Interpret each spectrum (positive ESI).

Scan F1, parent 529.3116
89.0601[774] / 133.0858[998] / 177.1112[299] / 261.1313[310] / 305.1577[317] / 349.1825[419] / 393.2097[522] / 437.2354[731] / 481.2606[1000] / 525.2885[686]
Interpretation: Small ions: 89.0601 C4H9O2+. Often a marker: 89.0601 (polyethylene glycol unit); isomers are possible. Retention 4.1 min.

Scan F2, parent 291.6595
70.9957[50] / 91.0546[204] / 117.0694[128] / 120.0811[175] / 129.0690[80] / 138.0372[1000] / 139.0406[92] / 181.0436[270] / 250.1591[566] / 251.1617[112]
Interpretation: Small ions: 91.0546 C7H7+. Often a marker: 91.0546 (benzyl or tropylium); isomers are possible. Retention 4.1 min.

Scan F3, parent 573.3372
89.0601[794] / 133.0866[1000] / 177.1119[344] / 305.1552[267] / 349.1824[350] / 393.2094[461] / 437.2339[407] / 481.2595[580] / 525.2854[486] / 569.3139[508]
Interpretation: Small ions: 133.0866 C6H13O3+, 89.0601 C4H9O2+. Often a marker: 133.0866 (polyethylene glycol unit), 89.0601 (polyethylene glycol unit); isomers are possible. Retention 4.2 min.

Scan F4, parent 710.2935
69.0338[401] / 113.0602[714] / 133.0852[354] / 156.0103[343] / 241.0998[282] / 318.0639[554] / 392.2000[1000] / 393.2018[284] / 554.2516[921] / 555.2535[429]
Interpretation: No annotation. Retention 4.2 min.

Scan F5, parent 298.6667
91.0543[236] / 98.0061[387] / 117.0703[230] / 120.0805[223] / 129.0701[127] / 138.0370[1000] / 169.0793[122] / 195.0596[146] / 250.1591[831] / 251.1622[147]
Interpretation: Small ions: 91.0543 C7H7+. Often a marker: 91.0543 (benzyl or tropylium); isomers are possible. Retention 4.4 min.

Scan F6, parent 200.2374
114.1272[35] (C7H16N+ (loss of C6H14)) / 116.1436[288] (C7H18N+ (loss of C6H12)) / 200.2373[1000] (C13H30N+ (precursor))
Interpretation: Ion formula C13H30N+; adduct and structure open. Likely class: Organonitrogen compounds. Retention 4.6 min.

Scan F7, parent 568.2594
98.0062[362] (C4H4NS+) / 133.0862[252] / 175.1078[308] (C7H15N2O3+) / 250.1589[1000] / 251.1627[194] / 268.1695[212] / 311.1786[212] / 347.1584[203] / 365.1674[246] (C22H25N2OS+) / 426.1832[294]
Interpretation: Likely formula C29H37N5O5S ([M+H]+, ion C29H38N5O5S+). Likely class: Carboxylic acids and derivatives. Retention 4.7 min.
Chance of each structure for C29H37N5O5S [M+H]+: CC(C)C(NC(N)=O)C(=O)NC(Cc1ccccc1)CC(O)C(Cc1ccccc1)NC(=O)OCc1cncs1 (in silico) 0.23; something else 0.77

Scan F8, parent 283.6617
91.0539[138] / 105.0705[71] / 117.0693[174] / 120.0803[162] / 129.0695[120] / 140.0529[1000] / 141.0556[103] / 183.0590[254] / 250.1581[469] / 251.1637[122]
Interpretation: Not annotated. Retention 4.7 min.

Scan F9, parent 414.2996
158.0815[496] (C7H12NO3+) / 159.1171[483] (C12H15+) / 185.1324[502] (C14H17+) / 209.1329[732] (C16H17+) / 213.1629[517] (C16H21+) / 227.1417[553] (C16H19O+ (loss of C10H21NO2)) / 227.1779[448] (C17H23+ (loss of C9H17NO3)) / 319.2433[706] (C24H31+ (loss of C2H9NO3)) / 337.2509[1000] (C24H33O+ (loss of C2H7NO2)) / 412.2837[705]
Interpretation: Likely formula C26H43NO5 ([M+H-2H2O]+, ion C26H40NO3+). Likely class: Steroids and steroid derivatives. Retention 4.7 min.

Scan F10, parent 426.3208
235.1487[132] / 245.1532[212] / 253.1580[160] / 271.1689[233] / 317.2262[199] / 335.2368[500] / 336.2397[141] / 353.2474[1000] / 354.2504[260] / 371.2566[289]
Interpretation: Ion formula C24H44NO5+; adduct and structure open. This scan alone may not settle the call. Much of the strong signal is not assigned to this ion. Retention 4.8 min.

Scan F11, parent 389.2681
133.1010[245] (C10H13+) / 145.1008[258] (C11H13+) / 157.1009[242] (C12H13+) / 227.1424[262] (C16H19O+ (loss of C8H18O3)) / 245.1533[258] (C16H21O2+ (loss of C8H16O2)) / 317.2263[285] (C24H29+ (loss of H8O4)) / 335.2364[784] (C24H31O+ (loss of 3 H2O)) / 353.2471[1000] (C24H33O2+ (loss of 2 H2O)) / 354.2504[236] / 371.2574[284] (C24H35O3+ (loss of H2O))
Interpretation: Likely 7-Ketodeoxycholic acid, CC(CCC(=O)O)C1CCC2C3C(=O)CC4CC(O)CCC4(C)C3CC(O)C12C (C24H38O5, [M+H-H2O]+). Likely class: Steroids and steroid derivatives. Retention 4.8 min.
Chance of each structure: 7-Ketodeoxycholic acid, CC(CCC(=O)O)C1CCC2C3C(=O)CC4CC(O)CCC4(C)C3CC(O)C12C as [M+H-H2O]+ 0.74; 9(11),(5beta)-Cholenic acid-3alpha-ol-12-one, CC(CCC(=O)O)C1CCC2C3CCC4CC(O)CCC4(C)C3=CC(=O)C12C as [M+H]+ 0.04; something else 0.22

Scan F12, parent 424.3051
227.1429[140] (C16H19O+ (loss of C8H23NO4)) / 235.1484[145] / 245.1533[247] / 253.1575[146] / 271.1692[265] / 317.2256[200] / 335.2361[507] (C24H31O+ (loss of H11NO4)) / 353.2469[1000] (C24H33O2+ (loss of H9NO3)) / 354.2506[294] / 371.2574[296] (C24H35O3+ (loss of 2 H2O + NH3))
Interpretation: Tentatively 7-Ketodeoxycholic acid, CC(CCC(=O)O)C1CCC2C3C(=O)CC4CC(O)CCC4(C)C3CC(O)C12C (C24H38O5, [M+NH4]+). Likely class: Steroids and steroid derivatives. Retention 4.8 min.
Chance of each structure for C24H38O5 [M+NH4]+: 7-Ketodeoxycholic acid, CC(CCC(=O)O)C1CCC2C3C(=O)CC4CC(O)CCC4(C)C3CC(O)C12C 0.66; something else 0.34

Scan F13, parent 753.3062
155.0266[167] (C6H7N2OS+) / 172.0430[76] (C7H10NO2S+) / 203.0850[425] / 229.0636[453] / 300.1374[1000] / 301.1413[137] / 328.1325[432] / 329.1344[89] / 426.1841[248] / 427.1862[63]
Interpretation: Tentatively CC(C)C(NC(=O)N(C)Cc1csc(C(C)(O)CO)n1)C(=O)NC(Cc1ccccc1)CC(O)C(Cc1ccccc1)NC(=O)OCc1cncs1 (C37H48N6O7S2, [M+H]+). Likely class: Carboxylic acids and derivatives. Retention 4.9 min.
Chance of each structure for C37H48N6O7S2 [M+H]+: CC(C)C(NC(=O)N(C)Cc1csc(C(C)(O)CO)n1)C(=O)NC(Cc1ccccc1)CC(O)C(Cc1ccccc1)NC(=O)OCc1cncs1 0.63; CC(C)C(NC(=O)N(C)Cc1csc(C(C)(C)OO)n1)C(=O)NC(Cc1ccccc1)CC(O)C(Cc1ccccc1)NC(=O)OCc1cncs1 0.08; something else 0.29

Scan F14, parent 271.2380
84.0815[18] (C5H10N+ (loss of C10H21NO2)) / 90.0548[137] (C3H8NO2+ (loss of C12H23N)) / 95.0831[20] / 96.0828[18] / 126.1267[22] (C8H16N+ (loss of C7H15NO2)) / 182.1899[144] (C12H24N+ (loss of C3H7NO2)) / 183.1920[22] / 195.1394[32] / 253.2281[72] (C15H29N2O+ (loss of H2O)) / 271.2383[1000] (C15H31N2O2+ (precursor))
Interpretation: Ion formula probably C15H31N2O2+. Retention 4.9 min.

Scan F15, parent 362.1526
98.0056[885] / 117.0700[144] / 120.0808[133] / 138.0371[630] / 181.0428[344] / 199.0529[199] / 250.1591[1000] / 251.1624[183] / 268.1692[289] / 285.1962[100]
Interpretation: Small ions: 120.0808 C8H10N+, 117.0700 C9H9+. Retention 5.0 min.

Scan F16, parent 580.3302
140.0527[458] (C7H10NS+) / 171.0947[505] (C8H15N2S+) / 197.0742[969] (C9H13N2OS+) / 198.0769[103] / 250.1585[433] / 268.1485[1000] (C13H22N3OS+) / 269.1505[175] / 285.1957[324] (C18H25N2O+) / 296.1421[307] / 410.2439[189] (C24H32N3O3+ (loss of C8H14N2S))
Interpretation: Tentatively CC(C)c1nc(CN(C)C(=O)NC(C(=O)NC(Cc2ccccc2)CC(O)C(N)Cc2ccccc2)C(C)C)cs1 or a related isomer (C32H45N5O3S, [M+H]+). Likely class: Carboxylic acids and derivatives. Retention 5.1 min.
Chance of each structure for C32H45N5O3S [M+H]+: CC(C)c1nc(CN(C)C(=O)NC(C(=O)NC(Cc2ccccc2)CC(O)C(N)Cc2ccccc2)C(C)C)cs1 0.48; something else 0.52

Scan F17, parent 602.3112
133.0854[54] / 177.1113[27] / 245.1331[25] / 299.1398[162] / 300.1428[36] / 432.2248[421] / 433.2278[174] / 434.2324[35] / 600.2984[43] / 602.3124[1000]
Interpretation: Likely formula C32H45N5O3S ([M+Na]+, ion C32H45N5NaO3S+). Likely class: Carboxylic acids and derivatives. Retention 5.1 min.
Chance of each structure for C32H45N5O3S [M+Na]+: CC(C)c1nc(CN(C)C(=O)NC(C(=O)NC(Cc2ccccc2)CC(O)C(N)Cc2ccccc2)C(C)C)cs1 0.49; something else 0.51

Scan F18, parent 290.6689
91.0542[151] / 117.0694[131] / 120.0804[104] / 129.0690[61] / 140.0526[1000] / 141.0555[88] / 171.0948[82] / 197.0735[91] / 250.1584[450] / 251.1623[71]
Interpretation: No annotation. Retention 5.1 min.

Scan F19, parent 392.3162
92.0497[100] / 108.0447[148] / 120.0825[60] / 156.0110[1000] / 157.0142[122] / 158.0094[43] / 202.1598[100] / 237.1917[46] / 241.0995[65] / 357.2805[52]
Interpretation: Ion formula probably C24H42NO3+. Much of the strong signal is not assigned to this ion. Retention 5.1 min.

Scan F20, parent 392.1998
92.0494[86] (C6H6N+) / 108.0439[201] (C6H6NO+) / 120.0803[84] (C8H10N+) / 156.0111[1000] (C6H6NO2S+) / 157.0137[82] / 202.1578[61] (C14H20N+ (loss of C6H10N2O3S)) / 213.1624[57] (C16H21+ (loss of C4H9N3O3S)) / 241.0995[90] (C11H17N2O2S+ (loss of C9H13NO)) / 355.2630[154] / 356.2668[54]
Interpretation: Tentatively CC(C)CN(CC(O)C(N)Cc1ccccc1)S(=O)(=O)c1ccc(N)cc1 or a related isomer (C20H29N3O3S, [M+H]+). Likely class: Benzene and substituted derivatives. Retention 5.1 min.
Chance of each structure for C20H29N3O3S [M+H]+: CC(C)CN(CC(O)C(N)Cc1ccccc1)S(=O)(=O)c1ccc(N)cc1 0.41; something else 0.59

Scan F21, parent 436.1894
92.0483[62] (C6H6N+) / 108.0448[117] (C6H6NO+) / 120.0812[67] (C8H10N+) / 146.0959[85] (C10H12N+) / 156.0111[1000] (C6H6NO2S+) / 157.0120[81] / 241.1013[99] / 355.2627[122] / 409.1869[91] / 433.2812[338]
Interpretation: Likely CC(C)CN(CC(O)C(Cc1ccccc1)NC(=O)O)S(=O)(=O)c1ccc(N)cc1 (C21H29N3O5S, [M+H]+). Likely class: Benzene and substituted derivatives. Retention 5.2 min.
Chance of each structure for C21H29N3O5S [M+H]+: CC(C)CN(CC(O)C(Cc1ccccc1)NC(=O)O)S(=O)(=O)c1ccc(N)cc1 0.71; something else 0.29

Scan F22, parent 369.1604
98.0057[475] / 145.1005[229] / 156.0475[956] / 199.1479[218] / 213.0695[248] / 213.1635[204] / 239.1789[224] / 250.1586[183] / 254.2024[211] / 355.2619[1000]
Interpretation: No annotation. Retention 5.2 min.

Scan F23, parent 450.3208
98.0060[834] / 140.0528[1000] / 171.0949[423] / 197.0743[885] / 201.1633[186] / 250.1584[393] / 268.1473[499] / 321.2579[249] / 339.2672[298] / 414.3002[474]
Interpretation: Ion formula C26H44NO5+; adduct and structure open. Much of the strong signal is not assigned to this ion. Retention 5.3 min.

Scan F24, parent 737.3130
98.0060[81] (C4H4NS+) / 155.0272[350] (C6H7N2OS+) / 169.0795[122] (C8H13N2S+) / 187.0900[386] (C8H15N2OS+) / 213.0692[399] / 266.1317[157] (C13H20N3OS+) / 284.1425[1000] / 285.1455[169] / 312.1374[397] / 426.1838[218]
Interpretation: Tentatively Hydroxy Ritonavir, CC(C)C(NC(=O)N(C)Cc1csc(C(C)(C)O)n1)C(=O)NC(Cc1ccccc1)CC(O)C(Cc1ccccc1)NC(=O)OCc1cncs1 (C37H48N6O6S2, [M+H]+). Likely class: Carboxylic acids and derivatives. Retention 5.3 min.
Chance of each structure for C37H48N6O6S2 [M+H]+: Hydroxy Ritonavir, CC(C)C(NC(=O)N(C)Cc1csc(C(C)(C)O)n1)C(=O)NC(Cc1ccccc1)CC(O)C(Cc1ccccc1)NC(=O)OCc1cncs1 0.67; something else 0.33

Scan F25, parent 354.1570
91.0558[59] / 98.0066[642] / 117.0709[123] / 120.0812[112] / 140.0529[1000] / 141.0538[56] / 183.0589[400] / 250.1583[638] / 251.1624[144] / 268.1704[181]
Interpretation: Small ions: 120.0812 C8H10N+, 117.0709 C9H9+. Retention 5.6 min.

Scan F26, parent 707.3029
140.0531[327] (C7H10NS+) / 157.0804[205] (C7H13N2S+) / 183.0589[1000] (C8H11N2OS+) / 250.1592[368] / 254.1324[340] (C12H20N3OS+) / 268.1501[221] / 282.1272[220] / 311.1763[274] / 426.1812[513] / 481.2630[222]
Interpretation: Tentatively CC(C)c1nc(CNC(=O)NC(C(=O)NC(Cc2ccccc2)CC(O)C(Cc2ccccc2)NC(=O)OCc2cncs2)C(C)C)cs1 or a related isomer (C36H46N6O5S2, [M+H]+). Likely class: Carboxylic acids and derivatives. Retention 5.6 min.
Chance of each structure for C36H46N6O5S2 [M+H]+: CC(C)c1nc(CNC(=O)NC(C(=O)NC(Cc2ccccc2)CC(O)C(Cc2ccccc2)NC(=O)OCc2cncs2)C(C)C)cs1 0.40; CC(C)c1nc(CNC(=O)NC(C(=O)NC(Cc2ccccc2)C(O)CC(Cc2ccccc2)NC(=O)OCc2cncs2)C(C)C)cs1 (in silico) 0.04; something else 0.56

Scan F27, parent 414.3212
107.0852[133] (C8H11+) / 109.1011[51] (C8H13+) / 119.0856[1000] (C9H11+) / 120.0891[98] / 121.1010[71] (C9H13+) / 135.0801[114] (C9H11O+) / 135.1180[63] (C10H15+) / 191.1796[67] (C14H23+) / 412.3055[102] / 414.3217[64] (C23H44NO5+ (precursor))
Interpretation: Ion formula probably C23H44NO5+. Retention 5.7 min.

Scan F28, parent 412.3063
91.0524[59] / 107.0856[68] (C8H11+) / 119.0854[1000] (C9H11+) / 120.0895[36] / 121.1004[41] (C9H13+) / 133.0634[64] / 135.0810[144] (C9H11O+) / 135.1176[59] (C10H15+) / 191.1770[70] / 412.3053[176] (C23H42NO5+ (precursor))
Interpretation: Ion formula probably C23H42NO5+. This scan alone may not settle the call. Retention 5.7 min.

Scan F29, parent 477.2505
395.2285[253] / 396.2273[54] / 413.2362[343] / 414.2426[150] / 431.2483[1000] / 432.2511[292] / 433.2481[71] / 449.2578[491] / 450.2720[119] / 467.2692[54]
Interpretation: Precursor loses CO to 449.2578, CH2O2 + H2O to 413.2362. Retention 5.8 min.

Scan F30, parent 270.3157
85.1025[19] / 102.1257[38] / 184.2044[47] / 186.2231[366] (C12H28N+ (loss of C6H12)) / 187.2263[51] / 270.3153[1000] (C18H40N+ (precursor))
Interpretation: Ion formula C18H40N+; adduct and structure open. Likely class: Organonitrogen compounds. This scan alone may not settle the call. Retention 6.0 min.

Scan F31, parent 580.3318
140.0523[375] (C7H10NS+) / 171.0948[380] (C8H15N2S+) / 197.0741[922] (C9H13N2OS+) / 198.0757[99] / 250.1626[329] (C15H24NS+) / 251.1598[99] / 268.1489[1000] (C13H22N3OS+) / 285.1991[285] (C15H29N2OS+) / 296.1411[146] / 410.2412[262] (C24H32N3O3+ (loss of C8H14N2S))
Interpretation: Tentatively CC(C)c1nc(CN(C)C(=O)NC(C(=O)NC(Cc2ccccc2)CC(O)C(N)Cc2ccccc2)C(C)C)cs1 or a related isomer (C32H45N5O3S, [M+H]+). Likely class: Carboxylic acids and derivatives. Retention 6.0 min.
Chance of each structure for C32H45N5O3S [M+H]+: CC(C)c1nc(CN(C)C(=O)NC(C(=O)NC(Cc2ccccc2)CC(O)C(N)Cc2ccccc2)C(C)C)cs1 0.46; something else 0.54

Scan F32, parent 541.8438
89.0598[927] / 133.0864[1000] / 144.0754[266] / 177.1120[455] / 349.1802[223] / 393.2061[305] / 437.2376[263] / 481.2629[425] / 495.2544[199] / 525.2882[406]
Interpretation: Small ions: 89.0598 C4H9O2+. Often a marker: 89.0598 (polyethylene glycol unit); isomers are possible. Retention 6.2 min.

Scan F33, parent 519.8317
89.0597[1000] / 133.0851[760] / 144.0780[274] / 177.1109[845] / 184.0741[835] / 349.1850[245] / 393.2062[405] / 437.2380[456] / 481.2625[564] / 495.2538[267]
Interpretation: Small ions: 89.0597 C4H9O2+. Often a marker: 89.0597 (polyethylene glycol unit); isomers are possible. Retention 6.2 min.

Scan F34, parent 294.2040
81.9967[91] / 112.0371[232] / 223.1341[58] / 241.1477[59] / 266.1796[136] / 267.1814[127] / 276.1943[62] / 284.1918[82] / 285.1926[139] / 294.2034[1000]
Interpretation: [M+Na]+ of C15H29NO3; probably N-Dodecanoyl-N-methylglycine, CCCCCCCCCCCC(=O)N(C)CC(=O)O or a near isomer. Retention 6.2 min.

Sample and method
Species: Homo sapiens
Acquired on: maXis
Preparation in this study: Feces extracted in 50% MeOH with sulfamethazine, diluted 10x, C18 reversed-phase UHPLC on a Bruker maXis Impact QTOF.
Sample metadata: material: feces; clinical group: HIV infection with opioid and methamphetamine addiction; treatment: with buffer; extract: 50% methanol; method: C18 RP-UHPLC, Bruker maXis Impact
Project: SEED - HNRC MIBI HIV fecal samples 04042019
Keywords: CMI, SEED, HIV, fecal, Human
